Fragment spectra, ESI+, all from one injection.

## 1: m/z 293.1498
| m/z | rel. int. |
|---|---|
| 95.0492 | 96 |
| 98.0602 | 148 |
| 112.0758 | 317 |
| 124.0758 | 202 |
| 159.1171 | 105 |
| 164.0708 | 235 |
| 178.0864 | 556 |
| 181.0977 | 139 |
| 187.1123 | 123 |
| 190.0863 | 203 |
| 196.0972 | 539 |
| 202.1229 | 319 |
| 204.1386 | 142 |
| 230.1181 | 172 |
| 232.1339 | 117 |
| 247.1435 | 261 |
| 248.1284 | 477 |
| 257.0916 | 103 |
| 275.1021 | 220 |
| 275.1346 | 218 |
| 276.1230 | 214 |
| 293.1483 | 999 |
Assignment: Ion formula C15H21N2O4+; adduct and structure open. A better scan would help confirm this. Retention 4.6 min.
Assigned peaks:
  95.0492: C6H7O+
  98.0602: C5H8NO+
  112.0758: C6H10NO+
  124.0758: C7H10NO+
  159.1171: C12H15+
  164.0708: C9H10NO2+
  178.0864: C10H12NO2+
  181.0977: C9H13N2O2+
  187.1123: C13H15O+
  190.0863: C11H12NO2+
  196.0972: C10H14NO3+
  202.1229: C13H16NO+
  204.1386: C13H18NO+
  230.1181: C14H16NO2+
  232.1339: C14H18NO2+
  247.1435: C14H19N2O2+
  248.1284: C14H18NO3+
  276.1230: C15H18NO4+
  293.1483: C15H21N2O4+ precursor

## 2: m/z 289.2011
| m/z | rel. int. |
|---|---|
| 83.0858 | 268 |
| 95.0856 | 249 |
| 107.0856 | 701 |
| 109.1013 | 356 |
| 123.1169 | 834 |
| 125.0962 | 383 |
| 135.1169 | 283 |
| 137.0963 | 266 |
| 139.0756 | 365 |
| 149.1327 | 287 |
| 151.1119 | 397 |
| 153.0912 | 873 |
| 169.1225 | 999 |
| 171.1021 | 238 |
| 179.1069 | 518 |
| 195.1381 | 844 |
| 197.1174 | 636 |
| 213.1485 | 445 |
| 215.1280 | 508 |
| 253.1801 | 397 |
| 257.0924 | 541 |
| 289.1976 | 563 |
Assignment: Losses from the precursor: 2 H2O to 253.1801. Formula candidates: C15H29O5+ (84% of fragment height). If right, neutral C15H28O5, [M+H]+. Under C15H29O5+: assigned ions: 253.1801 C15H25O3+, 215.1280 C11H19O4+, 213.1485 C12H21O3+, 195.1381 C12H19O2+, 171.1021 C9H15O3+, 169.1225 C10H17O2+, 153.0912 C9H13O2+, 151.1119 C10H15O+, 149.1327 C11H17+, 139.0756 C8H11O2+, 137.0963 C9H13O+, 135.1169 C10H15+, 125.0962 C8H13O+, 123.1169 C9H15+, 109.1013 C8H13+, 107.0856 C8H11+, 95.0856 C7H11+, 83.0858 C6H11+. Retention 4.9 min.

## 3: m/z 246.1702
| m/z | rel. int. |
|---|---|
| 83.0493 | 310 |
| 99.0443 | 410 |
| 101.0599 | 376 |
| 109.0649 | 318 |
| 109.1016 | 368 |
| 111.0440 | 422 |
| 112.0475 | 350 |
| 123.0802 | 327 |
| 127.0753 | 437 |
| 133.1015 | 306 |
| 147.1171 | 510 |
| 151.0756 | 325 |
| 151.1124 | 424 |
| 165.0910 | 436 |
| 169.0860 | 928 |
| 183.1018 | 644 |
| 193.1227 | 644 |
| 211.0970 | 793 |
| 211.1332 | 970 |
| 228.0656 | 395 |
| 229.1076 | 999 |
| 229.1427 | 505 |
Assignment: C12H24NO4+; most likely C12H20O4 as [M+NH4]+. No structure assigned. Retention 4.3 min.
Assigned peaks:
  83.0493: C5H7O+
  99.0443: C5H7O2+
  101.0599: C5H9O2+
  109.0649: C7H9O+
  109.1016: C8H13+
  111.0440: C6H7O2+
  123.0802: C8H11O+
  127.0753: C7H11O2+
  147.1171: C11H15+
  151.0756: C9H11O2+
  151.1124: C10H15O+
  165.0910: C10H13O2+
  169.0860: C9H13O3+
  183.1018: C10H15O3+
  193.1227: C12H17O2+
  211.1332: C12H19O3+

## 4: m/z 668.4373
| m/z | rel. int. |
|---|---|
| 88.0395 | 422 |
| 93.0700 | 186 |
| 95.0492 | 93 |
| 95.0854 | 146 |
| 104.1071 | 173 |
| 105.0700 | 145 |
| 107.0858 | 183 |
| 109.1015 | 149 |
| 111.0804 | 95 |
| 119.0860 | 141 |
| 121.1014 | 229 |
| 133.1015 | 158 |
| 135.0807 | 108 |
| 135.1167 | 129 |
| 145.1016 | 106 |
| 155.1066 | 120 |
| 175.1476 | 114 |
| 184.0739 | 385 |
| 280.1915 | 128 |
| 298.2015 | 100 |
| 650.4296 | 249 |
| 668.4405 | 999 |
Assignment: Small ions: 155.1066 C9H15O2+, 145.1016 C11H13+, 135.1167 C10H15+, 135.0807 C9H11O+, 119.0860 C9H11+, 111.0804 C7H11O+, 109.1015 C8H13+, 107.0858 C8H11+, 105.0700 C8H9+, 104.1071 C5H14NO+, 95.0854 C7H11+, 95.0492 C6H7O+, 93.0700 C7H9+, 88.0395 C3H6NO2+. Retention 7.2 min.

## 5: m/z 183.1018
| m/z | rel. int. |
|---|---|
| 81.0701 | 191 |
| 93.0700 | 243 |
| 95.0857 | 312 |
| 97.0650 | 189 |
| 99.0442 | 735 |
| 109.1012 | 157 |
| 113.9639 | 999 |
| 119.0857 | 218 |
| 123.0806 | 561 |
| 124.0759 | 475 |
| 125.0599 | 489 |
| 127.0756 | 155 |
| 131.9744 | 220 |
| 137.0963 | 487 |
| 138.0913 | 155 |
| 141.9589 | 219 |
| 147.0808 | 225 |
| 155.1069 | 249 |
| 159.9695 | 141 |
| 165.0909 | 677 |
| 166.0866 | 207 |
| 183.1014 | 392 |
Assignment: C10H15O3+; most likely C10H14O3 as [M+H]+. No structure assigned. Retention 3.1 min.
Assigned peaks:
  81.0701: C6H9+
  93.0700: C7H9+
  95.0857: C7H11+
  97.0650: C6H9O+
  99.0442: C5H7O2+
  109.1012: C8H13+
  119.0857: C9H11+
  123.0806: C8H11O+
  125.0599: C7H9O2+
  127.0756: C7H11O2+
  137.0963: C9H13O+
  147.0808: C10H11O+
  155.1069: C9H15O2+
  165.0909: C10H13O2+
  183.1014: C10H15O3+ precursor

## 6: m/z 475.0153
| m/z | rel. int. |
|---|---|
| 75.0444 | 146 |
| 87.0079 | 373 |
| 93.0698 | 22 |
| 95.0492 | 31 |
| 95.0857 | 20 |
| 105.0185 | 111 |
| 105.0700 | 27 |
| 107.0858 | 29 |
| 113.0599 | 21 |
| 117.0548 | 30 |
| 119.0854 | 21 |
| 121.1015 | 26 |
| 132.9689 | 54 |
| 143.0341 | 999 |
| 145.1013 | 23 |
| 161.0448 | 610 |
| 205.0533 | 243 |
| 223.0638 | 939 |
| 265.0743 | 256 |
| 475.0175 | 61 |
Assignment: Likely metal adduct ion. Retention 6.9 min.

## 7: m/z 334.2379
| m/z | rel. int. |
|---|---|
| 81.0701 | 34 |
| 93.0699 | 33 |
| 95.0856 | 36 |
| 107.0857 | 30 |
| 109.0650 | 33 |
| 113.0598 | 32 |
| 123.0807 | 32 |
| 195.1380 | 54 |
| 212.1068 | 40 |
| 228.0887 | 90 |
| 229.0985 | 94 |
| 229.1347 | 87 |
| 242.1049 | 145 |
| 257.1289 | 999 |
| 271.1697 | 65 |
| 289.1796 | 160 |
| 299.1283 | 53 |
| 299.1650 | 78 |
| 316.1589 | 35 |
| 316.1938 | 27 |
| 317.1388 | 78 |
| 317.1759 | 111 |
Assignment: C20H32NO3+; most likely C20H28O3 as [M+NH4]+. No structure assigned. Some main peaks are unassigned, so the spectrum may be mixed. Retention 7.2 min.

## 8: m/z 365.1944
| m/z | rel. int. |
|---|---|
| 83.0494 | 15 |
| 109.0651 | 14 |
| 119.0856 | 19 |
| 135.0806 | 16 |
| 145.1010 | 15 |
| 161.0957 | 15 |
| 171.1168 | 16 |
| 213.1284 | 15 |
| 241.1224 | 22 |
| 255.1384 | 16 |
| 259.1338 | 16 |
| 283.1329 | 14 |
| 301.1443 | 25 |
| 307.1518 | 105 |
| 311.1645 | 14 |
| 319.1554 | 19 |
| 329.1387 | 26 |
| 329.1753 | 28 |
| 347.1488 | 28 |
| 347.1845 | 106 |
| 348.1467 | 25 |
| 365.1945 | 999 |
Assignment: C18H30NaO6+; most likely C18H30O6 as [M+Na]+. No structure assigned. A better scan would help confirm this. Retention 5.3 min.
Assigned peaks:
  83.0494: C5H7O+
  109.0651: C7H9O+
  119.0856: C9H11+
  135.0806: C9H11O+
  145.1010: C11H13+
  161.0957: C11H13O+
  171.1168: C13H15+
  213.1284: C15H17O+
  241.1224: C16H17O2+
  255.1384: C17H19O2+
  259.1338: C16H19O3+
  307.1518: C15H24NaO5+
  365.1945: C18H30NaO6+ precursor

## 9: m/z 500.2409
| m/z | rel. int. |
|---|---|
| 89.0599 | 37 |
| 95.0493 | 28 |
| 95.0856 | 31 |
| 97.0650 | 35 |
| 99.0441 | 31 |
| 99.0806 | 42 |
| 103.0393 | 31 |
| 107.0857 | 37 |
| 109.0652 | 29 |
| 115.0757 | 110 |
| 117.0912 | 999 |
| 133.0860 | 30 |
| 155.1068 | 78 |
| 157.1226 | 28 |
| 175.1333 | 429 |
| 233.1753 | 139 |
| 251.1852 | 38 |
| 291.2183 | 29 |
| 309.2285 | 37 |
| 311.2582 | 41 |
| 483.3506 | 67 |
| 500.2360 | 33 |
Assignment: Small ions: 155.1068 C9H15O2+, 117.0912 C6H13O2+, 115.0757 C6H11O2+. Retention 7.6 min.

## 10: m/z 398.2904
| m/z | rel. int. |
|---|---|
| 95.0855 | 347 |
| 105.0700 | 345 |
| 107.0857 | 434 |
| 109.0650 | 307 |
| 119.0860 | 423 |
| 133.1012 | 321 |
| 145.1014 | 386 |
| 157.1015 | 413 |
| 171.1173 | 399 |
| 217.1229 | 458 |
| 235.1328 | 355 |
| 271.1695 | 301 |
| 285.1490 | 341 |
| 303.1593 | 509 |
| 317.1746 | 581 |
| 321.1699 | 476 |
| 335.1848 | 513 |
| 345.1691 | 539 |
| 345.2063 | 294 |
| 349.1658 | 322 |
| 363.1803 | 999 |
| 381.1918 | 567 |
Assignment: C22H40NO5+; most likely C22H36O5 as [M+NH4]+. No structure assigned. Retention 7.5 min.
Assigned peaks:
  95.0855: C7H11+
  105.0700: C8H9+
  107.0857: C8H11+
  109.0650: C7H9O+
  119.0860: C9H11+
  145.1014: C11H13+
  157.1015: C12H13+
  171.1173: C13H15+
  217.1229: C14H17O2+

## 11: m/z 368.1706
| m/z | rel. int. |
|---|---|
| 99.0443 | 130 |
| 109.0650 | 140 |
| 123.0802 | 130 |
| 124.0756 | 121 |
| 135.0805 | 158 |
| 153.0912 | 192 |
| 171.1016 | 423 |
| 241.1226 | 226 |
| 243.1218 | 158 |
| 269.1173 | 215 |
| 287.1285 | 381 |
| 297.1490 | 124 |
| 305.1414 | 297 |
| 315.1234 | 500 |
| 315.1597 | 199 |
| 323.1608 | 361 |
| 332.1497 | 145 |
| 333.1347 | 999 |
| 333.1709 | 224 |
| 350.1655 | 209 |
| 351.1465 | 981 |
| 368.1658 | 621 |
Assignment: Losses from the precursor: H2O + NH3 to 333.1347, 2 H2O to 332.1497. Small ions: 171.1016 C9H15O3+, 153.0912 C9H13O2+, 135.0805 C9H11O+, 124.0756 C7H10NO+, 123.0802 C8H11O+, 109.0650 C7H9O+, 99.0443 C5H7O2+. Retention 3.6 min.

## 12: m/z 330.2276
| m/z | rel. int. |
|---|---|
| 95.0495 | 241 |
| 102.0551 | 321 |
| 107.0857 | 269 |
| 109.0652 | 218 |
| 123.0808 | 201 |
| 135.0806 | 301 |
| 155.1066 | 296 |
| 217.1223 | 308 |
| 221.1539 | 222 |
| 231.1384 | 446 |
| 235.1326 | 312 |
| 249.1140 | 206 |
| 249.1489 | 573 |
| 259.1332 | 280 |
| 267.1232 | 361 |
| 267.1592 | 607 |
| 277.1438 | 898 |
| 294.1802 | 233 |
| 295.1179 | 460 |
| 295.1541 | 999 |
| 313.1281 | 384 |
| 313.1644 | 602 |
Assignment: Best ion formula, uncertain: C17H32NO5+. Retention 5.6 min.
Assigned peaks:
  95.0495: C6H7O+
  107.0857: C8H11+
  109.0652: C7H9O+
  123.0808: C8H11O+
  135.0806: C9H11O+
  155.1066: C9H15O2+
  217.1223: C14H17O2+
  221.1539: C14H21O2+
  231.1384: C15H19O2+
  235.1326: C14H19O3+
  249.1489: C15H21O3+
  267.1592: C15H23O4+

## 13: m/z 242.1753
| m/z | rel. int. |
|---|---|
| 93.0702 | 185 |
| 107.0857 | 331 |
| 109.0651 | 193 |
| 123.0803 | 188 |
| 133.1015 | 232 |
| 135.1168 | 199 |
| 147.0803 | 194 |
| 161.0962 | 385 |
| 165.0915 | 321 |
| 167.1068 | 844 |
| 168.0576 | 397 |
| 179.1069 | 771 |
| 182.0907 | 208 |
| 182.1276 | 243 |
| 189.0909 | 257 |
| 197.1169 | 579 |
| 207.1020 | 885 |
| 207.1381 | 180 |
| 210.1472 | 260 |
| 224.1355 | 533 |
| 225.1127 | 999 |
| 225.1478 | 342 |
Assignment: C13H24NO3+; most likely C13H20O3 as [M+NH4]+. No structure assigned. Retention 4.9 min.
Assigned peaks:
  93.0702: C7H9+
  107.0857: C8H11+
  109.0651: C7H9O+
  123.0803: C8H11O+
  135.1168: C10H15+
  147.0803: C10H11O+
  161.0962: C11H13O+
  165.0915: C10H13O2+
  167.1068: C10H15O2+
  179.1069: C11H15O2+
  197.1169: C11H17O3+
  207.1381: C13H19O2+

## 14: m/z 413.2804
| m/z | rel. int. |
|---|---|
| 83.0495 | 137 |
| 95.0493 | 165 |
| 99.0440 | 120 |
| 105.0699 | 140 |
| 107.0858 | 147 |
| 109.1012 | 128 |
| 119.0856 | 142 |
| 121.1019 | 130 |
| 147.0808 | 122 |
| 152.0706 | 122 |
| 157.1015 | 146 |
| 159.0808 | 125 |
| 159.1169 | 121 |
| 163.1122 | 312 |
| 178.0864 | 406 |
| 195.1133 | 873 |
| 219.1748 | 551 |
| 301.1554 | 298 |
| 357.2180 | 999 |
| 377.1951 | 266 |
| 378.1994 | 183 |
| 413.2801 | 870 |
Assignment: Losses from the precursor: C4H8 to 357.2180. Formula candidates: C25H37N2O3+ (87% of fragment height). If right, neutral C25H36N2O3, [M+H]+. Under C25H37N2O3+: fragments: 357.2180 C21H29N2O3+, 301.1554 C17H21N2O3+, 219.1748 C15H23O+, 195.1133 C10H15N2O2+, 178.0864 C10H12NO2+, 163.1122 C11H15O+, 159.1169 C12H15+, 159.0808 C11H11O+, 157.1015 C12H13+, 152.0706 C8H10NO2+, 147.0808 C10H11O+, 119.0856 C9H11+, 109.1012 C8H13+, 107.0858 C8H11+, 105.0699 C8H9+, 99.0440 C5H7O2+, 95.0493 C6H7O+, 83.0495 C5H7O+. Retention 7.5 min.

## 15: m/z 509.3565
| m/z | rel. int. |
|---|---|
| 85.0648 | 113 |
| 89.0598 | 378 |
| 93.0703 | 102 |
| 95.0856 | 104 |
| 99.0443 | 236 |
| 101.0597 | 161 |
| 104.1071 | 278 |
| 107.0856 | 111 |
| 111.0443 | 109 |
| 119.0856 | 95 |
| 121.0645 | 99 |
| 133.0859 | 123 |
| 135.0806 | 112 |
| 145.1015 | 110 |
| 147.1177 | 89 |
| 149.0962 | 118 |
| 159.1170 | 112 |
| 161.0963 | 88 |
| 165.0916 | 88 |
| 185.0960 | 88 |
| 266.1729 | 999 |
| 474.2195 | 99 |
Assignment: Best ion formula, uncertain: C26H50N2NaO6+. This ion alone may not settle the call. Retention 7.2 min.
Assigned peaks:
  85.0648: C5H9O+
  93.0703: C7H9+
  95.0856: C7H11+
  99.0443: C5H7O2+
  101.0597: C5H9O2+
  104.1071: C5H14NO+
  107.0856: C8H11+
  111.0443: C6H7O2+
  119.0856: C9H11+
  121.0645: C8H9O+
  135.0806: C9H11O+
  145.1015: C11H13+
  147.1177: C11H15+
  149.0962: C10H13O+
  159.1170: C12H15+
  161.0963: C11H13O+
  165.0916: C10H13O2+
  185.0960: C13H13O+
  266.1729: C13H25NNaO3+

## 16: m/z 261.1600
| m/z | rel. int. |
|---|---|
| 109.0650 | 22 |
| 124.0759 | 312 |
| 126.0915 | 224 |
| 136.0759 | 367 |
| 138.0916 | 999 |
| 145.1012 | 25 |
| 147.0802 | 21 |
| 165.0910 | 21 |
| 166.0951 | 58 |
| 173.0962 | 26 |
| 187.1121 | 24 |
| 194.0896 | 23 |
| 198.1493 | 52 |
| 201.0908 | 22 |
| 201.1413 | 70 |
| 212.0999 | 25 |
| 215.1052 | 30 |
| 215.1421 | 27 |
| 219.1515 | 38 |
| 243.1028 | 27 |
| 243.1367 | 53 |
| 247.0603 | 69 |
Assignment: C15H21N2O2+; most likely C15H20N2O2 as [M+H]+. No structure assigned. Retention 5.7 min.
Assigned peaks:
  124.0759: C7H10NO+
  126.0915: C7H12NO+
  136.0759: C8H10NO+
  138.0916: C8H12NO+

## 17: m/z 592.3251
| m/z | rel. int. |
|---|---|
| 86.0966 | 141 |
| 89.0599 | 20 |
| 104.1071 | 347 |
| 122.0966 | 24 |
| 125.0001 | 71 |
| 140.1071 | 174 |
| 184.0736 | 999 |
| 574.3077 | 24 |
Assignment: Tentatively 2-(prostaglandin H2)-glycero-3-phosphocholine, CCCCCC(O)C=CC1C2CC(OO2)C1CC=CCCCC(=O)OC(CO)COP(=O)([O-])OCC[N+](C)(C)C or a related isomer (C28H50NO10P, [M+H]+). Class: Fatty Acyls. A better scan would help confirm this. Retention 5.9 min.
Assigned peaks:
  86.0966: C5H12N+
  104.1071: C5H14NO+
  125.0001: C2H6O4P+
  140.1071: C8H14NO+
  184.0736: C5H15NO4P+
Possible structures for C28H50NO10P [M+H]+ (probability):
  0.15 2-(prostaglandin H2)-glycero-3-phosphocholine, CCCCCC(O)C=CC1C2CC(OO2)C1CC=CCCCC(=O)OC(CO)COP(=O)([O-])OCC[N+](C)(C)C
  0.11 2-(prostaglandin E2)-glycero-3-phosphocholine, CCCCCC(O)C=CC1C(O)CC(=O)C1CC=CCCCC(=O)OC(CO)COP(=O)([O-])OCC[N+](C)(C)C
  0.74 something else

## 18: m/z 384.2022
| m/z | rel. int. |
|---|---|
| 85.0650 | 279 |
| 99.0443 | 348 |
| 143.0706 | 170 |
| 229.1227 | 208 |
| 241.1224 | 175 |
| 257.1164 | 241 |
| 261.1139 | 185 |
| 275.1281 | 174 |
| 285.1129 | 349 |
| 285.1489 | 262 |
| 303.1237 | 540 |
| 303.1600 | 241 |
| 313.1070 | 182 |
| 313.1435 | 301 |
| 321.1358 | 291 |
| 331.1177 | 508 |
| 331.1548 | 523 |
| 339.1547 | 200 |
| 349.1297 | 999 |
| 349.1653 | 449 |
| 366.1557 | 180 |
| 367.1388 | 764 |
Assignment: C19H30NO7+; most likely C19H26O7 as [M+NH4]+. No structure assigned. Retention 3.5 min.
Assigned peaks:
  85.0650: C5H9O+
  99.0443: C5H7O2+
  143.0706: C7H11O3+
  241.1224: C16H17O2+
  275.1281: C16H19O4+
  285.1129: C17H17O4+
  285.1489: C18H21O3+
  303.1237: C17H19O5+
  303.1600: C18H23O4+
  313.1435: C19H21O4+
  331.1548: C19H23O5+
  349.1653: C19H25O6+

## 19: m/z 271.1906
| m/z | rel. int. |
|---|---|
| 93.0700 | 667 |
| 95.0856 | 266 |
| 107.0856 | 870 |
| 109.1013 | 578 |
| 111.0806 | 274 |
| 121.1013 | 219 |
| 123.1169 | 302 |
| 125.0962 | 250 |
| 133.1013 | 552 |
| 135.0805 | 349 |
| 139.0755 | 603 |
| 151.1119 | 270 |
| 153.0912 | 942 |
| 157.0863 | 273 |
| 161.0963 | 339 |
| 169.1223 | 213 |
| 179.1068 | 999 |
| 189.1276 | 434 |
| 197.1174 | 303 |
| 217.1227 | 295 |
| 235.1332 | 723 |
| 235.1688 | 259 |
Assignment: Ion formula C15H27O4+; adduct and structure open. Retention 4.6 min.
Assigned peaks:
  93.0700: C7H9+
  95.0856: C7H11+
  107.0856: C8H11+
  109.1013: C8H13+
  111.0806: C7H11O+
  123.1169: C9H15+
  125.0962: C8H13O+
  135.0805: C9H11O+
  139.0755: C8H11O2+
  151.1119: C10H15O+
  153.0912: C9H13O2+
  157.0863: C8H13O3+
  169.1223: C10H17O2+
  189.1276: C13H17O+
  197.1174: C11H17O3+
  235.1688: C15H23O2+

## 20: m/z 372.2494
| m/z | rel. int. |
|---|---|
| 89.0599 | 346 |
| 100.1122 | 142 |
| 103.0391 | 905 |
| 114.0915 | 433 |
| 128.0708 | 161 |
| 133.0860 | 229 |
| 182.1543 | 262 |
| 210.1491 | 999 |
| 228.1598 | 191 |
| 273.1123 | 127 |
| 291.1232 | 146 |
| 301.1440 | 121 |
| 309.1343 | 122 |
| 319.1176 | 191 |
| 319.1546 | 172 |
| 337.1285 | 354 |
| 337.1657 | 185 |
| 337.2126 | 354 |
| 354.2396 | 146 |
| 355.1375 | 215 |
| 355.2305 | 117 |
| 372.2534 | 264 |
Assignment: C18H34N3O5+; most likely C18H33N3O5 as [M+H]+. No structure assigned. Retention 3.7 min.
Assigned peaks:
  100.1122: C6H14N+
  103.0391: C4H7O3+
  114.0915: C6H12NO+
  128.0708: C6H10NO2+
  182.1543: C11H20NO+
  210.1491: C12H20NO2+
  228.1598: C12H22NO3+
  337.2126: C18H29N2O4+
  354.2396: C18H32N3O4+
  372.2534: C18H34N3O5+ precursor

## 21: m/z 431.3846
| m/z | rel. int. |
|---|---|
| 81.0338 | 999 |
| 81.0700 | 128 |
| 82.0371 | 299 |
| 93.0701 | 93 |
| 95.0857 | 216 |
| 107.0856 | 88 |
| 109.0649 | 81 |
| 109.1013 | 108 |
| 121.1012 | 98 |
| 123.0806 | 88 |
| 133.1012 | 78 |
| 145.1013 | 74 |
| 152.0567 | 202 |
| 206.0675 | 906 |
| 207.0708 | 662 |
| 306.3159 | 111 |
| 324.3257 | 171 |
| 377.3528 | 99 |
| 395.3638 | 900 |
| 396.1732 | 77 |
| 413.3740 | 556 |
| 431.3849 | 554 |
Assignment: C24H51N2O4+; most likely C24H50N2O4 as [M+H]+. No structure assigned. Retention 6.4 min.
Assigned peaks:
  81.0338: C5H5O+
  81.0700: C6H9+
  93.0701: C7H9+
  95.0857: C7H11+
  107.0856: C8H11+
  109.0649: C7H9O+
  109.1013: C8H13+
  123.0806: C8H11O+
  145.1013: C11H13+
  306.3159: C21H40N+
  324.3257: C21H42NO+
  377.3528: C24H45N2O+
  395.3638: C24H47N2O2+
  413.3740: C24H49N2O3+
  431.3849: C24H51N2O4+ precursor

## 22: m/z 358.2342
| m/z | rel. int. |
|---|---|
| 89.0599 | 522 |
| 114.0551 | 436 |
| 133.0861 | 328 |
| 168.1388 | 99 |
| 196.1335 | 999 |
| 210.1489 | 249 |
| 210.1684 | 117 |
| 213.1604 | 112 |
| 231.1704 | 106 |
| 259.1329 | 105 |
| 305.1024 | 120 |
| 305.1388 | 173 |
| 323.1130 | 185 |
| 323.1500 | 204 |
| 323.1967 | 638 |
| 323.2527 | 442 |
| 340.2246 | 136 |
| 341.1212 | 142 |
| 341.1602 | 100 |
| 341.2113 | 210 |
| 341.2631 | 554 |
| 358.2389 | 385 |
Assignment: Best ion formula, uncertain: C17H32N3O5+. Retention 3.5 min.
Assigned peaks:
  114.0551: C5H8NO2+
  168.1388: C10H18NO+
  196.1335: C11H18NO2+
  210.1489: C12H20NO2+
  213.1604: C11H21N2O2+
  231.1704: C11H23N2O3+
  323.1967: C17H27N2O4+

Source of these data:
Source given for the study: Ocean Environmental Samples
Acquired on: Q Exactive
Method: Q Exactive
Study: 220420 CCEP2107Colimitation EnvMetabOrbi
